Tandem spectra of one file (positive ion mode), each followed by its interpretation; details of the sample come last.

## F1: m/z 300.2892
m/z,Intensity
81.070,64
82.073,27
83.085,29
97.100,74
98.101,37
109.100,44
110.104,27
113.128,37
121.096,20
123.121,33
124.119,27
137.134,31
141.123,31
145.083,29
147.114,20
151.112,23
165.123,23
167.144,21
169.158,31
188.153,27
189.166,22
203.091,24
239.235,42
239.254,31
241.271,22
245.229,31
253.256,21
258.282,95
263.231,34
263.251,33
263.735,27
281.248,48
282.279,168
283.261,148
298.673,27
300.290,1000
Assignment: Neutral losses: H2O to 282.279. Main product ions: 282.279 C18H36NO+, 151.112 C10H15O+, 83.085 C6H11+, 81.070 C6H9+. Tentative composition C18H38NO2+. Observed at 403 s.

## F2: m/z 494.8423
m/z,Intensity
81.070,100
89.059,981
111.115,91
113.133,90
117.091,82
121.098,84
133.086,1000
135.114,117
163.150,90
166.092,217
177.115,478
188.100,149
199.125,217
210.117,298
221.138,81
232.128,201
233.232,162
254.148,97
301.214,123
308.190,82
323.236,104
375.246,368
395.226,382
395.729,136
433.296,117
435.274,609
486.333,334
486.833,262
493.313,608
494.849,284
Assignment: Fragments with one fitting formula: 133.086 C6H13O3+, 117.091 C6H13O2+, 113.133 C8H17+, 89.059 C4H9O2+, 81.070 C6H9+. Possible markers: 133.086 (polyethylene glycol unit), 89.059 (polyethylene glycol unit). No formula scored well. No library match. Observed at 404 s.

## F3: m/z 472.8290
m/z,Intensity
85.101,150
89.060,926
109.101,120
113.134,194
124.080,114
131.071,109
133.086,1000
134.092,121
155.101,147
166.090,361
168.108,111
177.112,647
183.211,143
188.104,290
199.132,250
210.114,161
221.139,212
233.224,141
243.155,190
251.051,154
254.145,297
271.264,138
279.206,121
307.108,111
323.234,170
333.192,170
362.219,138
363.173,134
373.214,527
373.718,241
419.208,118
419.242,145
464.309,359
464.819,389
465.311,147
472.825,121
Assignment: Fragments with one fitting formula: 133.086 C6H13O3+, 109.101 C8H13+, 89.060 C4H9O2+, 85.101 C6H13+. Possible markers: 133.086 (polyethylene glycol unit), 89.060 (polyethylene glycol unit). No formula scored well. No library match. Observed at 405 s.

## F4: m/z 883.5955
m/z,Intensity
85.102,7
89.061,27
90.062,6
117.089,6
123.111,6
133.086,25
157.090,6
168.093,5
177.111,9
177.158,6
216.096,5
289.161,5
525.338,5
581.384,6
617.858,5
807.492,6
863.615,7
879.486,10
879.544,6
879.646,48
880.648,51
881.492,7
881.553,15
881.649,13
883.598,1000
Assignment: Tentative composition C43H88NaO16+. This ion alone may not settle the call. Observed at 405 s.

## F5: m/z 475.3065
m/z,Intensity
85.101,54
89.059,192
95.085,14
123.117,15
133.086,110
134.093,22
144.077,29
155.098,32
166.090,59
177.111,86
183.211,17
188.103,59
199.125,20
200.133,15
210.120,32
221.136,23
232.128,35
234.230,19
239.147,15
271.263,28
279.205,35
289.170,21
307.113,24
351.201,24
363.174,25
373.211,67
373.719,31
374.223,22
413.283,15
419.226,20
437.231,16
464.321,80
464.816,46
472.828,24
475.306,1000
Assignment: Tentative composition C28H43O6+. This scan alone may not settle the call. Observed at 406 s.

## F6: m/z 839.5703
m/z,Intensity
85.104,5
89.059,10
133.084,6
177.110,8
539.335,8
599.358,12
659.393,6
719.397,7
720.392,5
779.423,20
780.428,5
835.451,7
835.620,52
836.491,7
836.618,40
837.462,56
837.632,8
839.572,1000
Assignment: Tentative composition C41H84NaO15+. This ion alone may not settle the call. Observed at 406 s.

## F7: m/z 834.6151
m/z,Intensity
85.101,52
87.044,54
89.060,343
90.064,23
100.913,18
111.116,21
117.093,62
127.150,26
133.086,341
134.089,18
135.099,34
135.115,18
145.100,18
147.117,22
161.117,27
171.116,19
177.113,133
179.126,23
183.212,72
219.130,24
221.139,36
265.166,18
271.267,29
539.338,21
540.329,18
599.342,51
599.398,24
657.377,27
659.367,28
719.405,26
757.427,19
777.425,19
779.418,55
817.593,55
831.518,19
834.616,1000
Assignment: Fragments: 133.086 C6H13O3+, 89.060 C4H9O2+. [M+NH4]+ of C41H84O15; a weak lead is CCCCCCCCCCCCCOCCOCCOCCOCCOCCOCCOCCOCCOCCOCCOCCOCCOCCOCCO or something close to it. Likely class: Organooxygen compounds. (p = 0.50). Observed at 406 s.
Possible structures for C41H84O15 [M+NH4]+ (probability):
  CCCCCCCCCCCCCOCCOCCOCCOCCOCCOCCOCCOCCOCCOCCOCCOCCOCCOCCO: 0.37
  CC(C)CCCCCCCCCCOCCOCCOCCOCCOCCOCCOCCOCCOCCOCCOCCOCCOCCOCCO: 0.05
  other: 0.58

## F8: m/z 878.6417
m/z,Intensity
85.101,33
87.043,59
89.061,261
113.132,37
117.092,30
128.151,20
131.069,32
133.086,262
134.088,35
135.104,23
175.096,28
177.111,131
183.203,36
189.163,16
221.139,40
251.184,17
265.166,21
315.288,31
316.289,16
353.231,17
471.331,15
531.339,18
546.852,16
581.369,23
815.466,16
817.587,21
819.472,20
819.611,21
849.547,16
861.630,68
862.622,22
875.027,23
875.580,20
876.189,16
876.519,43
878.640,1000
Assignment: Fragment formulas: 133.086 C6H13O3+, 89.061 C4H9O2+. Tentative composition C43H92NO16+. (p = 0.58). Observed at 407 s.
Possible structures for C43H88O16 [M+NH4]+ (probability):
  CCCCCCCCCCCCCOCCOCCOCCOCCOCCOCCOCCOCCOCCOCCOCCOCCOCCOCCOCCO: 0.21
  other: 0.79

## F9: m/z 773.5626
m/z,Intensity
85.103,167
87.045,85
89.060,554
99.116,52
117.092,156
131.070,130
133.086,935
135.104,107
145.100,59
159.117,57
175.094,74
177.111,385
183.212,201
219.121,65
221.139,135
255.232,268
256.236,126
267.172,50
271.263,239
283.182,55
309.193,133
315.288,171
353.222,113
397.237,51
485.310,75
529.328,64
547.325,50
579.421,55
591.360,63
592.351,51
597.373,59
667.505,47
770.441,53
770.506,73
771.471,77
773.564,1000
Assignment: Tentative composition C39H81O14+. This ion alone may not settle the call. (p = 0.70). Observed at 408 s.

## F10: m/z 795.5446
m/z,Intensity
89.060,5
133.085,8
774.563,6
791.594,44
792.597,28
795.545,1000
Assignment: Tentative composition C39H80NaO14+. This ion alone may not settle the call. Observed at 408 s.

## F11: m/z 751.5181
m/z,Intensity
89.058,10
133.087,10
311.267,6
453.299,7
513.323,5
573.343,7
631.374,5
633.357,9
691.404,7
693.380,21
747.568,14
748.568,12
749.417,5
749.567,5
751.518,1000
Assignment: Ion formula C37H76NaO13+; adduct and structure open. This ion alone may not settle the call. Observed at 408 s.

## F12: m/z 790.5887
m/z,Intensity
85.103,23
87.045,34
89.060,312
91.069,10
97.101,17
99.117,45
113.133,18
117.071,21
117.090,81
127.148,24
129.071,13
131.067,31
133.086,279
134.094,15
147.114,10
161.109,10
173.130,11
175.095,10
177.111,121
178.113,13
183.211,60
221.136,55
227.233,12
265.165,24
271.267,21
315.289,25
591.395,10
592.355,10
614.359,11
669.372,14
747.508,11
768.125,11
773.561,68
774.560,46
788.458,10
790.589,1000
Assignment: Neutral losses: NH3 to 773.561. Fragment formulas: 773.561 C39H81O14+, 177.111 C8H17O4+, 133.086 C6H13O3+, 89.060 C4H9O2+. Likely formula C39H80O14 ([M+NH4]+, ion C39H84NO14+). (p = 0.80). Observed at 408 s.
Possible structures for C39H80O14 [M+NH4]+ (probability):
  CCCCCCCCCCCCCOCCOCCOCCOCCOCCOCCOCCOCCOCCOCCOCCOCCOCCO: 0.45
  CC(C)CCCCCCCCCCOCCOCCOCCOCCOCCOCCOCCOCCOCCOCCOCCOCCOCCO: 0.05
  other: 0.50

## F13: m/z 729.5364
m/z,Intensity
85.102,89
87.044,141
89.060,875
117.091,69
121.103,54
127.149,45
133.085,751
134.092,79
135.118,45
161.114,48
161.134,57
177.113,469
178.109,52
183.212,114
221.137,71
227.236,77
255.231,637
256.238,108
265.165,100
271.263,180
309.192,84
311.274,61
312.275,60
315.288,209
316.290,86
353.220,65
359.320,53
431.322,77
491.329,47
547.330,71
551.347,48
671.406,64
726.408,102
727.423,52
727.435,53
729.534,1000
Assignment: Tentative composition C37H77O13+. This ion alone may not settle the call. (p = 0.80). Observed at 409 s.

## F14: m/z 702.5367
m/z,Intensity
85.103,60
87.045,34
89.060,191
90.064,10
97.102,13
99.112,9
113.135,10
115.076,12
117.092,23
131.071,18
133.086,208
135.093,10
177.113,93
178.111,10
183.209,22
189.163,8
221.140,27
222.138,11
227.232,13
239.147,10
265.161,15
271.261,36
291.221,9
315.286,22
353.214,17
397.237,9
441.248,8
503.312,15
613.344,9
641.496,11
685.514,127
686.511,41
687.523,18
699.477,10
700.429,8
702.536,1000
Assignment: Tentative composition C35H76NO12+. This scan alone may not settle the call. (p = 0.72). Observed at 411 s.
Possible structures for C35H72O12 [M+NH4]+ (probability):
  CCCCCCCCCCCCCOCCOCCOCCOCCOCCOCCOCCOCCOCCOCCOCCO: 0.13
  other: 0.87

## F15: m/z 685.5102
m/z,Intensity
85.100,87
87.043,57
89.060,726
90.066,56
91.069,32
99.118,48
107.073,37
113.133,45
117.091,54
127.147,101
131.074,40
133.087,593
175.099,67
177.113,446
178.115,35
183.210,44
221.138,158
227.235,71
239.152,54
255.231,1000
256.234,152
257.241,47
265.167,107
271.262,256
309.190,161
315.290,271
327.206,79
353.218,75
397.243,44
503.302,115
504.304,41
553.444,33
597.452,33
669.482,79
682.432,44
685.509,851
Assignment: Fragments: 255.231 C16H31O2+, 177.113 C8H17O4+, 133.087 C6H13O3+, 89.060 C4H9O2+. Likely formula C35H72O12 ([M+H]+, ion C35H73O12+). Likely class: Organooxygen compounds. (p = 0.80). Observed at 411 s.
Possible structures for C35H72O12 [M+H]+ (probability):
  CCCCCCCCCCCCCOCCOCCOCCOCCOCCOCCOCCOCCOCCOCCOCCO: 0.32
  other: 0.68

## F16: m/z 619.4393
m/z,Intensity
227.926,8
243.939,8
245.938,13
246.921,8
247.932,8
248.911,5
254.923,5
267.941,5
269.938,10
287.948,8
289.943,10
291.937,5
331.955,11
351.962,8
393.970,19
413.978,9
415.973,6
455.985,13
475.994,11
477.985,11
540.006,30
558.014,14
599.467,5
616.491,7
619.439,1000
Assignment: Tentative composition C31H64NaO10+. This ion alone may not settle the call. Observed at 411 s.

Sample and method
Species: Homo sapiens
Mass spectrometer: maXis impact HD
Sample: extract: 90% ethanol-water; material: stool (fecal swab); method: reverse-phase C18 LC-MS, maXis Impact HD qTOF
Project: American Gut Phase 1 - Metabolomics
Tags: human, stool, fecal, metabolome
Accession: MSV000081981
